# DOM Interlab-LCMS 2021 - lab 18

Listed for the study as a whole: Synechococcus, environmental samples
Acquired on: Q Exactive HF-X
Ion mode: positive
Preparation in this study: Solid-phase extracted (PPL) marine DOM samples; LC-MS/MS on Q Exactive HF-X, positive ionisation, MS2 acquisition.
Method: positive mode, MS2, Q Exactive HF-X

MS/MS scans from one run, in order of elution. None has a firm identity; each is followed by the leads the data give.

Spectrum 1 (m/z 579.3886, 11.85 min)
57.0706 4 C4H9+
67.0549 3 C5H7+
69.0706 4 C5H9+
71.0863 3 C5H11+
81.0705 5 C6H9+
83.0861 4 C6H11+
85.1017 2 C6H13+
87.0446 2 C4H7O2+
93.0703 2 C7H9+
95.0860 7 C7H11+
97.0653 2 C6H9O+
97.1016 2 C7H13+
107.0860 3 C8H11+
109.1016 5 C8H13+
111.1172 2 C8H15+
119.0858 2 C9H11+
121.1015 3
123.0807 2 C8H11O+
123.1171 4 C9H15+
133.1012 3 C10H13+
135.1170 2 C10H15+
147.1170 2 C11H15+
267.1203 16 C12H20NaO5+
268.1243 2
313.2735 2 C19H37O3+
323.1463 6 C15H24NaO6+
577.5173 2
579.3873 100 C31H56NaO8+ precursor
-> Likely formula C31H56O8 ([M+Na]+, ion C31H56NaO8+).

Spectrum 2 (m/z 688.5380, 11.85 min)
57.0706 6 C4H9+
60.0451 35 C2H6NO+
67.0550 8 C5H7+
69.0707 7 C5H9+
81.0705 14 C6H9+
83.0861 8 C6H11+
85.0290 7 C4H5O2+
95.0860 18 C7H11+
97.1017 7 C7H13+
109.1016 13 C8H13+
123.1170 6 C9H15+
141.0182 9 C6H5O4+
158.0449 8 C6H8NO4+
159.0289 6 C6H7O5+
236.0769 7 C8H14NO7+
240.2687 6 C16H34N+
254.2843 9 C17H36N+
266.2844 22 C18H36N+
284.2949 100 C18H38NO+
285.2983 17
326.3055 12 C20H40NO2+
367.3087 9
442.3170 10 C24H44NO6+
460.3272 57 C24H46NO7+
461.3306 12
494.4929 6 C32H64NO2+
512.5044 10 C32H66NO3+
688.5366 15 C38H74NO9+ precursor
-> Likely alpha-glucuronyl ceramide, CCCCCCCCCCCCCCCC(O)C(COC1OC(C(=O)O)C(O)C(O)C1O)NC(=O)CCCCCCCCCCCCC or a close isomer (C38H73NO9, [M+H]+).
Candidates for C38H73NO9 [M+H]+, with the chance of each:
alpha-glucuronyl ceramide, CCCCCCCCCCCCCCCC(O)C(COC1OC(C(=O)O)C(O)C(O)C1O)NC(=O)CCCCCCCCCCCCC: 0.70
CCCCCCCCCCCCCCCC(O)C(NC(=O)CCCCCCCCCCCCC)C(O)C1OC(C(=O)O)C(O)C(O)C1O: 0.03
not listed: 0.27

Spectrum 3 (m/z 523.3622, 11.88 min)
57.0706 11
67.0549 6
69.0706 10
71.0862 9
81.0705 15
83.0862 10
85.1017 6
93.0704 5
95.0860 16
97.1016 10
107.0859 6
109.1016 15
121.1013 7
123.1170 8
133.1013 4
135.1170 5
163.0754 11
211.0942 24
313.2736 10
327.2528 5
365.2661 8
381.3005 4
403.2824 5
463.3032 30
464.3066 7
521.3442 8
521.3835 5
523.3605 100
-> Small ions: 135.1170 C10H15+, 133.1013 C10H13+, 123.1170 C9H15+, 109.1016 C8H13+, 107.0859 C8H11+, 97.1016 C7H13+, 95.0860 C7H11+, 93.0704 C7H9+, 85.1017 C6H13+, 83.0862 C6H11+, 81.0705 C6H9+, 71.0862 C5H11+, 69.0706 C5H9+, 67.0549 C5H7+, 57.0706 C4H9+. Tentative formulas, best first: C28H52NaO7+ (score 0.22, explains 96%).

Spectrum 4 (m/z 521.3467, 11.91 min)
57.0706 3 C4H9+
57.9260 2
67.0549 2 C5H7+
69.0706 4 C5H9+
71.0862 3 C5H11+
81.0705 7 C6H9+
83.0861 4 C6H11+
85.1017 2 C6H13+
95.0861 5 C7H11+
97.1018 3 C7H13+
107.0857 2 C8H11+
109.1016 5 C8H13+
121.1013 3
123.1170 3 C9H15+
127.0755 3 C7H11O2+
135.1171 3 C10H15+
149.1325 2 C11H17+
159.0653 7 C7H11O4+
159.1015 2 C8H15O3+
160.0686 2
209.0785 17 C9H14NaO4+
211.0940 7 C9H16NaO4+
265.1048 3 C12H18NaO5+
313.2732 3 C19H37O3+
382.3035 3
463.3043 5
481.2496 4
521.3452 100 C28H50NaO7+ precursor
-> Tentative composition C28H50NaO7+.

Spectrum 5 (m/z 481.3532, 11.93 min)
55.0549 11 C4H7+
57.0706 23 C4H9+
67.0549 15 C5H7+
69.0706 16 C5H9+
71.0862 19 C5H11+
79.0548 12 C6H7+
81.0705 42 C6H9+
83.0861 36 C6H11+
85.1017 15 C6H13+
89.0602 19
95.0860 44 C7H11+
97.1017 27 C7H13+
107.0859 10 C8H11+
109.1016 19 C8H13+
111.0807 17 C7H11O+
121.1015 9
123.0807 68 C8H11O+
123.1171 11 C9H15+
125.0963 32 C8H13O+
133.0859 14
139.0753 9 C8H11O2+
141.0909 18 C8H13O2+
171.1015 13 C9H15O3+
187.0966 17 C9H15O4+
189.1121 29 C9H17O4+
227.1279 9 C12H19O4+
283.1751 20
481.3524 100 C28H49O6+ precursor
-> Tentative composition C28H49O6+. Possibly formed in the source.

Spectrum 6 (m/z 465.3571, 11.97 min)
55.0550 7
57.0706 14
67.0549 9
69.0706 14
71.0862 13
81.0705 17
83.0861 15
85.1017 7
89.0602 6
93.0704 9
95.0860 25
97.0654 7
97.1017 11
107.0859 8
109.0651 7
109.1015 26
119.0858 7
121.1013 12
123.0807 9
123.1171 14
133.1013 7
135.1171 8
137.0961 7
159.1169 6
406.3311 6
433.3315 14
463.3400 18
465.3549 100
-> Neutral losses: CH4O to 433.3315. Small ions: 159.1169 C12H15+, 135.1171 C10H15+, 133.1013 C10H13+, 123.1171 C9H15+, 119.0858 C9H11+, 109.1015 C8H13+, 109.0651 C7H9O+, 107.0859 C8H11+, 97.1017 C7H13+, 97.0654 C6H9O+, 95.0860 C7H11+, 93.0704 C7H9+, 89.0602 C4H9O2+, 85.1017 C6H13+, 83.0861 C6H11+, 81.0705 C6H9+, 71.0862 C5H11+, 69.0706 C5H9+, 67.0549 C5H7+, 57.0706 C4H9+, 55.0550 C4H7+.

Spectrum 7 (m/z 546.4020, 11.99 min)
57.0707 21 C4H9+
67.0550 14 C5H7+
69.0706 20 C5H9+
71.0862 13 C5H11+
81.0705 29 C6H9+
83.0861 22 C6H11+
93.0704 18 C7H9+
95.0860 34 C7H11+
97.1017 13 C7H13+
107.0860 14 C8H11+
109.1016 32 C8H13+
111.0808 14 C7H11O+
121.0651 17 C8H9O+
121.1014 20
123.0807 13 C8H11O+
123.1172 15 C9H15+
135.1170 16 C10H15+
139.0755 73 C8H11O2+
153.0911 19 C9H13O2+
167.0704 90 C9H11O3+
199.0968 16 C10H15O4+
241.1074 14 C12H17O5+
273.1334 13 C13H21O6+
277.2161 11 C18H29O2+
313.2737 100 C19H37O3+
314.2771 18
511.3641 40 C29H51O7+
512.3663 15
-> Tentative composition C29H56NO8+.

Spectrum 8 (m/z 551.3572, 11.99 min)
55.0550 3 C4H7+
57.0706 12 C4H9+
67.0549 6 C5H7+
69.0706 8 C5H9+
71.0862 8 C5H11+
81.0705 10 C6H9+
83.0861 8 C6H11+
85.1018 5 C6H13+
93.0705 3 C7H9+
95.0860 13 C7H11+
97.0653 4 C6H9O+
97.1017 5 C7H13+
109.1015 9 C8H13+
121.1013 6
123.0808 5 C8H11O+
123.1171 5 C9H15+
133.1013 4 C10H13+
135.1169 4 C10H15+
239.0890 17 C10H16NaO5+
270.2793 7
298.3468 7
309.2789 5
313.2735 4 C19H37O3+
439.2025 3
495.2666 4
549.3765 8
549.4866 3
551.3550 100 C29H52NaO8+ precursor
-> Tentative composition C29H52NaO8+.
